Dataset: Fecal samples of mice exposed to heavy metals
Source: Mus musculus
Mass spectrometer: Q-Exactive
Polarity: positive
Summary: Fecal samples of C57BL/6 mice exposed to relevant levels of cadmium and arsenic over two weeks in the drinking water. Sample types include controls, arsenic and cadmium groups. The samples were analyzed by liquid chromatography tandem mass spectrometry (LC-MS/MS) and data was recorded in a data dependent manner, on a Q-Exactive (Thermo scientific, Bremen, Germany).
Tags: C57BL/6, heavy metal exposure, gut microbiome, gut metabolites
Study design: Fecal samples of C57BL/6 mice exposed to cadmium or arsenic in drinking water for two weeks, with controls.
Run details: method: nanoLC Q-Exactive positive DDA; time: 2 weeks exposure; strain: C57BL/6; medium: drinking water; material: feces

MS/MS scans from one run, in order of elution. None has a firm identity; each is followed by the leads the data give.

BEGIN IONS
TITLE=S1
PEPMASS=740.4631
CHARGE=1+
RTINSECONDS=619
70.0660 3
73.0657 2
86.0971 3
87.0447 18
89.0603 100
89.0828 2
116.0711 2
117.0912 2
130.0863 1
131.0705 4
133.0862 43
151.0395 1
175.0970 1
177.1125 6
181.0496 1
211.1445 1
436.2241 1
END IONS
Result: Likely HO-PEG16-OH, OCCOCCOCCOCCOCCOCCOCCOCCOCCOCCOCCOCCOCCOCCOCCOCCO (C32H66O17, [M+NH4]+). (p = 0.83).
Peaks:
87.0447 C4H7O2+
89.0603 C4H9O2+ (*CCOCCO)
133.0862 C6H13O3+ (*CCOCCOCCO)
177.1125 C8H17O4+ (*CCOCCOCCOCCO)
Candidates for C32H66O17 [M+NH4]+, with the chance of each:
HO-PEG16-OH, OCCOCCOCCOCCOCCOCCOCCOCCOCCOCCOCCOCCOCCOCCOCCOCCO (0.83)
none of these (0.17)

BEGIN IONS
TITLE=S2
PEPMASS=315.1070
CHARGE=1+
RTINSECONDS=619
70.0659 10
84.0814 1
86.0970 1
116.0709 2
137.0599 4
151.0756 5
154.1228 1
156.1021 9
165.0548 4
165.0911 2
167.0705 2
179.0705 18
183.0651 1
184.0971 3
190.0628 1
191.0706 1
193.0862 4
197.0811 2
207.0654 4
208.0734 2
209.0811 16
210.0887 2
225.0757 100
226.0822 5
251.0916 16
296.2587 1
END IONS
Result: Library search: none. No confident formula. Precursor loses CH2O2 + H2O to 251.0916. Low-mass fragments fit 70.0659 C4H8N+.

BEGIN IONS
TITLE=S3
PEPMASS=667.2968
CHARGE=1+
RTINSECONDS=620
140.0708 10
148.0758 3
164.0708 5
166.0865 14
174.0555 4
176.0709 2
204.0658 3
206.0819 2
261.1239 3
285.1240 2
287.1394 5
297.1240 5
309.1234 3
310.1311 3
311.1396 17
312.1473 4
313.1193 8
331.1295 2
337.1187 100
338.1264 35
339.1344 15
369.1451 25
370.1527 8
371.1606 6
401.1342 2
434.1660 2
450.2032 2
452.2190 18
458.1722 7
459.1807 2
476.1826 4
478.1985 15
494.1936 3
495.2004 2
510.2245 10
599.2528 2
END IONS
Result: C34H43N4O10+; most likely C34H42N4O10 as [M+H]+. No structure assigned. (p = 0.70).
Peaks:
140.0708 C7H10NO2+
164.0708 C9H10NO2+
166.0865 C9H12NO2+
174.0555 C10H8NO2+
287.1394 C16H19N2O3+
297.1240 C17H17N2O3+
311.1396 C18H19N2O3+
313.1193 C17H17N2O4+
337.1187 C19H17N2O4+
338.1264 C16H20NO7+
339.1344 C19H19N2O4+
369.1451 C20H21N2O5+
370.1527 C17H24NO8+
371.1606 C20H23N2O5+
452.2190 C25H30N3O5+
458.1722 C26H24N3O5+
476.1826 C26H26N3O6+
478.1985 C26H28N3O6+
510.2245 C27H32N3O7+

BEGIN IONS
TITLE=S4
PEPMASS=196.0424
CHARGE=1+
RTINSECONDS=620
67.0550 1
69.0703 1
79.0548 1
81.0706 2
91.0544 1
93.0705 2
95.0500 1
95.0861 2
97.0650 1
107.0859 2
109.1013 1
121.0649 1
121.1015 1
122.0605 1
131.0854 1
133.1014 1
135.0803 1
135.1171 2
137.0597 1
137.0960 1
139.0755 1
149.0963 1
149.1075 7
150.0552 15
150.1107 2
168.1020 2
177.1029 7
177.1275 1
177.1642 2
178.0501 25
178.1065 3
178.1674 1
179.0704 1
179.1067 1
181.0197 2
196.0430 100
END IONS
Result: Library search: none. No confident formula. Low-mass fragments fit 93.0705 C7H9+, 81.0706 C6H9+.

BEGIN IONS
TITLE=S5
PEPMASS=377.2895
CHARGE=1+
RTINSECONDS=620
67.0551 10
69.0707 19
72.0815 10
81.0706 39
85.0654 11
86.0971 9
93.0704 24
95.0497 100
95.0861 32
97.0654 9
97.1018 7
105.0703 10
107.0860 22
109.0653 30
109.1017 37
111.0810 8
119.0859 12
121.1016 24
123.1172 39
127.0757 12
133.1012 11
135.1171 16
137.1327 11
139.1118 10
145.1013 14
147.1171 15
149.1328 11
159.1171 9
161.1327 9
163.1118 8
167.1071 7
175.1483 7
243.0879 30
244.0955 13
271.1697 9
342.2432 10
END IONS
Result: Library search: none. No confident formula. Low-mass fragments fit 161.1327 C12H17+, 159.1171 C12H15+, 149.1328 C11H17+, 147.1171 C11H15+, 145.1013 C11H13+, 137.1327 C10H17+, 135.1171 C10H15+, 133.1012 C10H13+, 123.1172 C9H15+, 121.1016 C9H13+, 119.0859 C9H11+, 111.0810 C7H11O+, 109.1017 C8H13+, 107.0860 C8H11+, 105.0703 C8H9+, 97.1018 C7H13+, 97.0654 C6H9O+, 95.0861 C7H11+, 95.0497 C6H7O+, 93.0704 C7H9+, 86.0971 C5H12N+, 85.0654 C5H9O+, 81.0706 C6H9+, 72.0815 C4H10N+, 69.0707 C5H9+, 67.0551 C5H7+.

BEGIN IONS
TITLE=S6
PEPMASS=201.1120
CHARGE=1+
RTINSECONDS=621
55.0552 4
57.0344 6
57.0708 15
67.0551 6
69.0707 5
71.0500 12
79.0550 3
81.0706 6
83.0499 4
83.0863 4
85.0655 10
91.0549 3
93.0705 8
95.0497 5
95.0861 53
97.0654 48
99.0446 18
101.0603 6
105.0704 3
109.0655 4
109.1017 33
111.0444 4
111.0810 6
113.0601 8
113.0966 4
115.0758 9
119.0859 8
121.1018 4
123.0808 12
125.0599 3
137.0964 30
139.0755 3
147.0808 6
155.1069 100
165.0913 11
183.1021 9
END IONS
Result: C10H17O4+; most likely C10H16O4 as [M+H]+. No structure assigned. A better scan would help confirm this. (p = 0.76).
Peaks:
57.0344 C3H5O+
57.0708 C4H9+
67.0551 C5H7+
69.0707 C5H9+
71.0500 C4H7O+
81.0706 C6H9+
83.0499 C5H7O+
83.0863 C6H11+
85.0655 C5H9O+
93.0705 C7H9+
95.0497 C6H7O+
95.0861 C7H11+
97.0654 C6H9O+
99.0446 C5H7O2+
101.0603 C5H9O2+
109.1017 C8H13+
111.0810 C7H11O+
113.0601 C6H9O2+
115.0758 C6H11O2+
119.0859 C9H11+
121.1018 C9H13+
123.0808 C8H11O+
137.0964 C9H13O+
147.0808 C10H11O+
155.1069 C9H15O2+
165.0913 C10H13O2+
183.1021 C10H15O3+

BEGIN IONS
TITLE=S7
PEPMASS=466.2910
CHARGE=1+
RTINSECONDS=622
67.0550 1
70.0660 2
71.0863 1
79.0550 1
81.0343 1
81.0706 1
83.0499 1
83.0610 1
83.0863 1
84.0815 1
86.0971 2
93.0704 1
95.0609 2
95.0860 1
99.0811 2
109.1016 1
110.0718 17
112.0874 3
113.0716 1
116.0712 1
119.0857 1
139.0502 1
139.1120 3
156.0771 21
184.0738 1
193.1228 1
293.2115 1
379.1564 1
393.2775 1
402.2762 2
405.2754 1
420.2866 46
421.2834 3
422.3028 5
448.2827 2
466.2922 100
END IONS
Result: Best ion formula, uncertain: C24H40N3O6+. A better scan would help confirm this. (p = 0.70).
Peaks:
95.0609 C5H7N2+
110.0718 C5H8N3+
112.0874 C5H10N3+
139.1120 C9H15O+
156.0771 C6H10N3O2+
402.2762 C23H36N3O3+
420.2866 C23H38N3O4+
422.3028 C23H40N3O4+
448.2827 C24H38N3O5+
466.2922 C24H40N3O6+ (precursor)

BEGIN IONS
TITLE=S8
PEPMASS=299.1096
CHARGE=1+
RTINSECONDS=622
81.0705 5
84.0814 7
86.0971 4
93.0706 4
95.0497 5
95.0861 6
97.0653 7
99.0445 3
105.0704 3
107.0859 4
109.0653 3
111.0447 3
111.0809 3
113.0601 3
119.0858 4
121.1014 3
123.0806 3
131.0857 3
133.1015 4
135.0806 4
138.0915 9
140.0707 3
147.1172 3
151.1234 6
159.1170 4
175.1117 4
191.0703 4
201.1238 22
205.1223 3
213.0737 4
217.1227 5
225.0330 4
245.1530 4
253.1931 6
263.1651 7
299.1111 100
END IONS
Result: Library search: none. No confident formula. Low-mass fragments fit 159.1170 C12H15+, 147.1172 C11H15+, 133.1015 C10H13+, 131.0857 C10H11+, 121.1014 C9H13+, 119.0858 C9H11+, 111.0447 C6H7O2+, 107.0859 C8H11+, 105.0704 C8H9+, 97.0653 C6H9O+, 95.0861 C7H11+, 95.0497 C6H7O+, 93.0706 C7H9+, 86.0971 C5H12N+, 84.0814 C5H10N+, 81.0705 C6H9+.

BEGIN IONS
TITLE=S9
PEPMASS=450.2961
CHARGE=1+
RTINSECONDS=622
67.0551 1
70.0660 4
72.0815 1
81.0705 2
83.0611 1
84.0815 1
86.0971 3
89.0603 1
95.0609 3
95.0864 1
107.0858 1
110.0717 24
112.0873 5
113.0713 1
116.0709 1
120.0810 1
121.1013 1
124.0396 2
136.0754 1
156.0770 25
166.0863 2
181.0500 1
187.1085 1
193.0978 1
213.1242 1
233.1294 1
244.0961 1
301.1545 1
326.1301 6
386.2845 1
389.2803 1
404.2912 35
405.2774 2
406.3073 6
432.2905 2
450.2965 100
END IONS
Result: Best ion formula, uncertain: C24H40N3O5+. This ion alone may not settle the call. (p = 0.70).
Peaks:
70.0660 C4H8N+
81.0705 C6H9+
83.0611 C4H7N2+
86.0971 C5H12N+
95.0609 C5H7N2+
110.0717 C5H8N3+
112.0873 C5H10N3+
113.0713 C5H9N2O+
124.0396 C6H6NO2+
156.0770 C6H10N3O2+
166.0863 C9H12NO2+
389.2803 C23H37N2O3+
404.2912 C23H38N3O3+
405.2774 C23H37N2O4+
406.3073 C23H40N3O3+
450.2965 C24H40N3O5+ (precursor)

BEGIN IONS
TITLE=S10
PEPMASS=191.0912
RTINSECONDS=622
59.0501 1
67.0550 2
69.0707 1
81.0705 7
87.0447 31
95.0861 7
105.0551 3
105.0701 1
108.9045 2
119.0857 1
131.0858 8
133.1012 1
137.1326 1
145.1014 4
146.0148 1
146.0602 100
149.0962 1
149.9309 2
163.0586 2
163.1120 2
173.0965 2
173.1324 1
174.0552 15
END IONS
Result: Best ion formula, uncertain: C8H15O5+. This ion alone may not settle the call. Much of the strong signal is not assigned to this ion.

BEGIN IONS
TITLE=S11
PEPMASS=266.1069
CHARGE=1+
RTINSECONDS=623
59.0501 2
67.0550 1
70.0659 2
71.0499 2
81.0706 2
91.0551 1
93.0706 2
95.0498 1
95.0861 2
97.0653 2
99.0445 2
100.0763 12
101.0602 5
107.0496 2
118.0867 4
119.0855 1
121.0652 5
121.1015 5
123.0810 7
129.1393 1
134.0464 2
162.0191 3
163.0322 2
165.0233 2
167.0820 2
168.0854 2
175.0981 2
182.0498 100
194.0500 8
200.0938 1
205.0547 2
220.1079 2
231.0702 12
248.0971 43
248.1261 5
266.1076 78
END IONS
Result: Likely CSc1nc(NCC=C(C)CO)c2[nH]cnc2n1 (C11H15N5OS, [M+H]+). Class: Imidazopyrimidines. (p = 0.77).
Peaks:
100.0763 C5H10NO+ (*NCC=C(C)CO)
121.0652 C8H9O+
123.0810 C8H11O+
182.0498 C6H8N5S+ (*Nc1nc(SC)nc2nc[nH]c12)
194.0500 C7H8N5S+ (*CNc1nc(SC)nc2nc[nH]c12)
231.0702 C11H11N4S+
248.0971 C11H14N5S+
266.1076 C11H16N5OS+ (precursor)
Candidates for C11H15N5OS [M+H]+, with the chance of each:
CSc1nc(NCC=C(C)CO)c2[nH]cnc2n1 (0.77)
none of these (0.23)

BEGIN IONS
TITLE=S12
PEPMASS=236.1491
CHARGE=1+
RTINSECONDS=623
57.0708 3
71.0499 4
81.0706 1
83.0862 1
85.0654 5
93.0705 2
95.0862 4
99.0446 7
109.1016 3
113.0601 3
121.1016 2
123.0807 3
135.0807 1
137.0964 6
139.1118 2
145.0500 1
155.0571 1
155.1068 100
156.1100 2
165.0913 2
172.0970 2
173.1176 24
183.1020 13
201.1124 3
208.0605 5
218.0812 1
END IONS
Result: Best ion formula, uncertain: C10H22NO5+. (p = 0.69).
Peaks:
71.0499 C4H7O+
85.0654 C5H9O+
99.0446 C5H7O2+
137.0964 C9H13O+
155.1068 C9H15O2+
173.1176 C9H17O3+
183.1020 C10H15O3+

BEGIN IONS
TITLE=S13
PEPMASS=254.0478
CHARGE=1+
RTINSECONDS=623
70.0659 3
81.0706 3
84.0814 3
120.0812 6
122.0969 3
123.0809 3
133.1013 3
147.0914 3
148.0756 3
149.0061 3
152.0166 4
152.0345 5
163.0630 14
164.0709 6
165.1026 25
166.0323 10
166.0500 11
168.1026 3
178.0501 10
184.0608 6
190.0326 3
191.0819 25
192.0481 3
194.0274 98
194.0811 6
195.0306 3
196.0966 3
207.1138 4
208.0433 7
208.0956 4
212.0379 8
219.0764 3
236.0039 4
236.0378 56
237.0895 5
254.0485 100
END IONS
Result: Reads as metal adduct ion. (p = 0.58)

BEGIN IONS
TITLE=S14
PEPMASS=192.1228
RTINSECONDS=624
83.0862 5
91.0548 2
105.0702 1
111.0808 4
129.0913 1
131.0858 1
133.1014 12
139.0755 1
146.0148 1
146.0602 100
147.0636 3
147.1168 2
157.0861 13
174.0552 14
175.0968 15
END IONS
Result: Ion formula C8H18NO4+; adduct and structure open. Much of the strong signal is not assigned to this ion.

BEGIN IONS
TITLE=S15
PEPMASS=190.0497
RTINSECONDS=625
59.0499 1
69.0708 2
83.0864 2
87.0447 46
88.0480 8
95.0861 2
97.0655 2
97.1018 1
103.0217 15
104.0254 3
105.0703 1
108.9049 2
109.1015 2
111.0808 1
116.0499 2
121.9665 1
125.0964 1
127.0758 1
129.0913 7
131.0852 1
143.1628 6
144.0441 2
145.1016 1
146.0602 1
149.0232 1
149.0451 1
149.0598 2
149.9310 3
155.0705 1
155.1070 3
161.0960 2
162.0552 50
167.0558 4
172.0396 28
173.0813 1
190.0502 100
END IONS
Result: C10H8NO3+; most likely C10H7NO3 as [M+H]+. No structure assigned.
